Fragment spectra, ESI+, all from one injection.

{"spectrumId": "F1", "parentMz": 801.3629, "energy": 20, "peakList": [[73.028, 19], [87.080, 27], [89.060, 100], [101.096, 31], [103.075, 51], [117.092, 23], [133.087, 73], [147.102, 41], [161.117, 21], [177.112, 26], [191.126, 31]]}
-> Small ions: 89.060 C4H9O2+, 73.028 C3H5O2+. Possible markers: 89.060 (polyethylene glycol unit). The spectrum may be mixed. tR 4.2 min.

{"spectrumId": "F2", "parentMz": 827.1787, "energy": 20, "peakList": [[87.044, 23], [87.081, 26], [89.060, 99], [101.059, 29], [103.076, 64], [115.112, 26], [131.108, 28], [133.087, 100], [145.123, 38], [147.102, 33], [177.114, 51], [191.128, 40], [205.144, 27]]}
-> Small ions: 89.060 C4H9O2+, 87.044 C4H7O2+. Possible markers: 89.060 (polyethylene glycol unit). The spectrum may be mixed. tR 4.3 min.

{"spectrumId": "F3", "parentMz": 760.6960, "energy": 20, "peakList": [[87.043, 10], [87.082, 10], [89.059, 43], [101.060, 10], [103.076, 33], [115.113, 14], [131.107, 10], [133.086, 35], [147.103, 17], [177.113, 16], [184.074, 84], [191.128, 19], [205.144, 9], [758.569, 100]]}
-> Small ions: 89.059 C4H9O2+, 87.043 C4H7O2+. Possible markers: 89.059 (polyethylene glycol unit). The spectrum may be mixed. tR 4.2 min.

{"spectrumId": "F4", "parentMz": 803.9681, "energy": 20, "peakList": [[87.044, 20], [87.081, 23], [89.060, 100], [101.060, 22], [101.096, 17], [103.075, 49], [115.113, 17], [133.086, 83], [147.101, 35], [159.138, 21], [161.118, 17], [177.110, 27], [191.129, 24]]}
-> Small ions: 89.060 C4H9O2+, 87.044 C4H7O2+. Possible markers: 89.060 (polyethylene glycol unit). The spectrum may be mixed. tR 4.3 min.

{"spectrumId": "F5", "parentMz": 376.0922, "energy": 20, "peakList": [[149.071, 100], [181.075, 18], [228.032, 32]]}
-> [M+H]+ of C17H17N3O5S: COc1ccc2nc(S(=O)Cc3ncc(C(=O)O)c(OC)c3C)[nH]c2c1, or an isomer much like it. Likely class: Benzimidazoles. tR 4.2 min.
Annotated peaks: 149.071 C8H9N2O+ | 181.075 C12H9N2+
Ranked candidates for C17H17N3O5S [M+H]+: COc1ccc2nc(S(=O)Cc3ncc(C(=O)O)c(OC)c3C)[nH]c2c1 0.45 | not listed 0.55

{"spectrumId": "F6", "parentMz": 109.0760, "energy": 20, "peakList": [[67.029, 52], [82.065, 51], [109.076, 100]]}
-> Ion C6H9N2+, likely [M+H]+ of C6H8N2; structure open. tR 4.1 min.
Annotated peaks: 67.029 C3H3N2+ | 82.065 C5H8N+ | 109.076 C6H9N2+ (precursor)

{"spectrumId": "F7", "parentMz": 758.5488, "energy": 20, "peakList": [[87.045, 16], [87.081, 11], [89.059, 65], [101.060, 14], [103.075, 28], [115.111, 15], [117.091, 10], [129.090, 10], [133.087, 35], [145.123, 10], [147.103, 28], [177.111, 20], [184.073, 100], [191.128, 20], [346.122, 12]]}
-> Small ions: 89.059 C4H9O2+, 87.045 C4H7O2+. Possible markers: 89.059 (polyethylene glycol unit). tR 4.3 min.

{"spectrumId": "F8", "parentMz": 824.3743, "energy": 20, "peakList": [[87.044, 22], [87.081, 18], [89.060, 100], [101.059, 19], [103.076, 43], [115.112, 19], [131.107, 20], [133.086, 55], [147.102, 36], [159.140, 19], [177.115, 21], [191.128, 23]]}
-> Small ions: 89.060 C4H9O2+, 87.044 C4H7O2+. Possible markers: 89.060 (polyethylene glycol unit). The spectrum may be mixed. tR 4.2 min.

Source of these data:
Organism or sample type: Homo sapiens
MS platform: Bruker Impact II QqTOF
Sample: clinical group: compensated NAFLD-related cirrhosis; method: HILIC; SeQuant ZIC-pHILIC Column; Bruker Impact II QqTOF; material: serum; chromatography: HILIC; SeQuant ZIC-pHILIC Column
Title: Cirrhosis-related metabolomics study
